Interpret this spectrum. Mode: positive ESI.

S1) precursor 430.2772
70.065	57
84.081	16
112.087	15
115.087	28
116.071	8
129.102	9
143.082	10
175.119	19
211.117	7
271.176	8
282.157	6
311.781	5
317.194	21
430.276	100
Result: Small ions: 143.082 C6H11N2O2+, 129.102 C6H13N2O+, 116.071 C5H10NO2+, 115.087 C5H11N2O+, 112.087 C5H10N3+, 84.081 C5H10N+, 70.065 C4H8N+. Retention time: 2.4 min.

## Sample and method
Sample origin: Homo sapiens
Instrument: Q Exactive
This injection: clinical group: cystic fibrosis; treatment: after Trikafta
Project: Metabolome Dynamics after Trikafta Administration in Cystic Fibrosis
